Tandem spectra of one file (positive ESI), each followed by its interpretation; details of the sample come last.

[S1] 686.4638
++++, >50% at m/z 391.2864 [C27H37NO+•].
+++, 20-50% at m/z 149.0219 279.1582 [C16H23O4+].
++, 5-20% at m/z 167.0343 [C8H7O4+] 205.0842 261.1500 686.4696 [precursor].
+, <5% at m/z 113.1340 408.3019 408.3348.
Interpretation: Tentative composition C40H64NO8+. This ion alone may not settle the call. Estimated probability 0.57. Retention 5.2 min.

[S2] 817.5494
++++, >50% at m/z 219.1739 [C15H23O+] 564.3441 [C33H46N3O5+] 817.5499 [precursor].
+++, 20-50% at m/z 346.1770 632.3339 [C36H46N3O7+] 688.3951 [C40H54N3O7+] 782.5084 [C48H68N3O6+ (H2O + NH3 lost)].
++, 5-20% at m/z 217.1587 [C15H21O+] 260.1625 744.4616 [C44H62N3O7+ (C4H11N lost)].
+, <5% at m/z 163.1116 179.1054 203.1405 576.2714.
Interpretation: Ion C48H73N4O7+, likely [M+NH4]+ of C48H69N3O7; structure open. Estimated probability 0.74. Retention 5.3 min.
Structure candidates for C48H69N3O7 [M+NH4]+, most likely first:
- CC(C)(C)c1cc(Cn2c(=O)n(Cc3cc(C(C)(C)C)c(O)c(C(C)(C)C)c3)c(=O)n(C(O)c3cc(C(C)(C)C)c(O)c(C(C)(C)C)c3)c2=O)cc(C(C)(C)C)c1O (in silico) (0.12)
- CC(C)(C)c1cc(Cn2c(=O)n(Cc3cc(C(C)(C)C)c(O)c(C(C)(C)C)c3)c(=O)n(Cc3cc(C(C)(C)C)c(O)c(C(C)(C)CO)c3)c2=O)cc(C(C)(C)C)c1O (in silico) (0.04)
- something else (0.84)

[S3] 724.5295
++++, >50% at m/z 724.5284 [precursor].
+++, 20-50% at m/z 583.5077 [C39H67O3+].
++, 5-20% at m/z 335.2584 [C21H35O3+] 337.2743 [C21H37O3+] 388.2618.
+, <5% at m/z 290.2874 292.2995 339.2978 363.2915 390.2754 [C20H41NO4P+] 460.2809 460.2969 518.2504 706.5275.
Interpretation: A weak lead: PE O-36:5, C41H74NO7P, [M+H]+. Estimated probability 0.60. Retention 6.4 min.

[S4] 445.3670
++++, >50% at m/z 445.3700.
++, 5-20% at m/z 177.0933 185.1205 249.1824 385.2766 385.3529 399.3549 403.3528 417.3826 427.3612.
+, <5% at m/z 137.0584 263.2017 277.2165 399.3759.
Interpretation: The ion is C29H49O3+. A better scan would help confirm this. Retention 6.4 min.

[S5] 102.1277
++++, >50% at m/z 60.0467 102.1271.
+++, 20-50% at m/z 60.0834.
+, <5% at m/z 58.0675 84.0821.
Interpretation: Tentative composition C6H16N+. Retention 7.3 min.

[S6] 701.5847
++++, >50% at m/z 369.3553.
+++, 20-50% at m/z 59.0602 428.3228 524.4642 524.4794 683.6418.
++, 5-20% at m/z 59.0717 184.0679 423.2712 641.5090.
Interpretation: The ion is C43H77N2O5+. This ion alone may not settle the call. Retention 7.7 min.

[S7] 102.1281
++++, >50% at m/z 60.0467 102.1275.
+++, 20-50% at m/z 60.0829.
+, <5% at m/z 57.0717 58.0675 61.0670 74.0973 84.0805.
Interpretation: Tentative composition C6H16N+. Retention 7.7 min.

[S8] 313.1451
++++, >50% at m/z 91.0549 [C7H7+] 149.0221 [C8H5O3+] 313.1438 [precursor].
+++, 20-50% at m/z 205.0874.
+, <5% at m/z 65.0405 121.0301 165.1302 239.0658 239.0794.
Interpretation: [M+H]+ of C19H20O4; probably Benzyl butyl phthalate, CCCCOC(=O)c1ccccc1C(=O)OCc1ccccc1 or a near isomer. Likely class: Benzene and substituted derivatives. Estimated probability 0.81. Retention 7.7 min.
Structure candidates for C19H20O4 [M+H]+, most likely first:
- Benzyl butyl phthalate, CCCCOC(=O)c1ccccc1C(=O)OCc1ccccc1 (0.45)
- something else (0.55)

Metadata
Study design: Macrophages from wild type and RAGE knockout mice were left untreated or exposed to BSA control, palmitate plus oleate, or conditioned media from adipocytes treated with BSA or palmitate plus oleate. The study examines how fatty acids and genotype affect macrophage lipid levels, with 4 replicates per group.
Method: QTOF positive mode
Run type: pooled QC
Data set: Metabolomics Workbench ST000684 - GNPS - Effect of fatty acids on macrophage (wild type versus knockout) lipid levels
